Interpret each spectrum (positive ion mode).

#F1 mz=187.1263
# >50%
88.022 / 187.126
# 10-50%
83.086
By mass alone: 83.086 C6H11+. Elutes at 1193 s.

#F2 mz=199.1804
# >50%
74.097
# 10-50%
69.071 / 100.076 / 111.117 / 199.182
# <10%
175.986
By mass alone: 111.117 C8H15+, 74.097 C4H12N+, 69.071 C5H9+. Elutes at 1195 s.

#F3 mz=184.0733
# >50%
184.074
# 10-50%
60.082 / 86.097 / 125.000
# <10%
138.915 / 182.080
By mass alone: 86.097 C5H12N+, 60.082 C3H10N+. Elutes at 1197 s.

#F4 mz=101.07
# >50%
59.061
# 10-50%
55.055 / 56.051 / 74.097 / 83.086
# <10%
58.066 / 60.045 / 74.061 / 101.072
By mass alone: 60.045 C2H6NO+, 59.061 C2H7N2+, 56.051 C3H6N+, 55.055 C4H7+. Elutes at 1201 s.

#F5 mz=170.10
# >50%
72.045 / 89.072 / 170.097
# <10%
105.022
Unknown. Elutes at 1202 s.

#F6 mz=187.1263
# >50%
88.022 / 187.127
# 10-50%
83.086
By mass alone: 83.086 C6H11+. Elutes at 1204 s.

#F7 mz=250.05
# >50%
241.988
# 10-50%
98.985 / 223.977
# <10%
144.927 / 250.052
Likely inorganic or metal-containing ion. Elutes at 1204 s.

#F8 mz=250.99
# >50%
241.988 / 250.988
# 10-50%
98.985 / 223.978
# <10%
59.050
Likely inorganic or metal-containing ion. Elutes at 1207 s.

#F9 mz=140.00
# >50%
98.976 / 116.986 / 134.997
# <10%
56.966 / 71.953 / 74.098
Likely inorganic or metal-containing ion. Elutes at 1208 s.

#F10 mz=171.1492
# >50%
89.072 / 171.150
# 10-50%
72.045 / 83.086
By mass alone: 89.072 C3H9N2O+, 83.086 C6H11+, 72.045 C3H6NO+. Elutes at 1210 s.

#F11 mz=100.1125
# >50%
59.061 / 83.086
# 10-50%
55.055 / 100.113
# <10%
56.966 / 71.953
By mass alone: 83.086 C6H11+, 55.055 C4H7+. Elutes at 1211 s.

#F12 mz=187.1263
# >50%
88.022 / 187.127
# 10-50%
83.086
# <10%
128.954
By mass alone: 83.086 C6H11+. Elutes at 1214 s.

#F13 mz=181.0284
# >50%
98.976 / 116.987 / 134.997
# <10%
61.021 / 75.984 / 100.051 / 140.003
Probably not a sample metabolite as such: calcium adduct ion, CaC9H10Na+. Elutes at 1216 s.

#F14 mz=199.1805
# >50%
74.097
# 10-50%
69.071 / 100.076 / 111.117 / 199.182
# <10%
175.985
By mass alone: 111.117 C8H15+, 100.076 C5H10NO+, 74.097 C4H12N+, 69.071 C5H9+. Elutes at 1216 s.

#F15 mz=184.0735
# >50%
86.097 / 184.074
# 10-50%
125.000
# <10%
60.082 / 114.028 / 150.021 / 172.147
By mass alone: 86.097 C5H12N+, 60.082 C3H10N+. Elutes at 1218 s.

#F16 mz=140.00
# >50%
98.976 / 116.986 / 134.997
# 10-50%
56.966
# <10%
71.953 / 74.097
Likely inorganic or metal-containing ion. Elutes at 1218 s.

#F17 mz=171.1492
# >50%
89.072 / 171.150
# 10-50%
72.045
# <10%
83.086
By mass alone: 89.072 C3H9N2O+, 72.045 C3H6NO+. Elutes at 1221 s.

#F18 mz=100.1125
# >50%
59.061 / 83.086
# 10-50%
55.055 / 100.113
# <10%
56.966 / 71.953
By mass alone: 83.086 C6H11+, 55.055 C4H7+. Elutes at 1222 s.

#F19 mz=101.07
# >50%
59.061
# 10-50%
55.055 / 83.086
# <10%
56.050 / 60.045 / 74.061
By mass alone: 74.061 C3H8NO+, 60.045 C2H6NO+, 59.061 C2H7N2+, 56.050 C3H6N+, 55.055 C4H7+. Elutes at 1223 s.

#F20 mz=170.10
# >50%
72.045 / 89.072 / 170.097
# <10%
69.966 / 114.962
Unassigned. Elutes at 1223 s.

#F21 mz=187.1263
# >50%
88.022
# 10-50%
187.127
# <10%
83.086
By mass alone: 83.086 C6H11+. Elutes at 1225 s.

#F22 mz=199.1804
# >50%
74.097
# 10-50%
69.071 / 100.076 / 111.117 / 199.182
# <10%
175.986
By mass alone: 111.117 C8H15+, 74.097 C4H12N+, 69.071 C5H9+. Elutes at 1227 s.

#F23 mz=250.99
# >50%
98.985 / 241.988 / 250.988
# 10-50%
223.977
Likely inorganic or metal-containing ion. Elutes at 1228 s.

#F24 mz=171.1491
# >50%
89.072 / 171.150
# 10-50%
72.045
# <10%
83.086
By mass alone: 89.072 C3H9N2O+, 83.086 C6H11+, 72.045 C3H6NO+. Elutes at 1231 s.

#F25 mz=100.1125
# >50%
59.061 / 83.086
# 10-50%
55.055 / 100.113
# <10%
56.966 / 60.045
By mass alone: 83.086 C6H11+, 55.055 C4H7+. Elutes at 1233 s.

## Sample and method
Sample origin: Paenibacillus_sp
Mass spectrometer: Q Exactive
Preparation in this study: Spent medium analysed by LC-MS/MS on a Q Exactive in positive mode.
Sample: treatment: bacterial isolate incubation in plant exudates; method: Q Exactive, positive mode, LC-MS/MS; strain: URHA0014; material: spent medium
Dataset: Avena isolates exudates uptake
MassIVE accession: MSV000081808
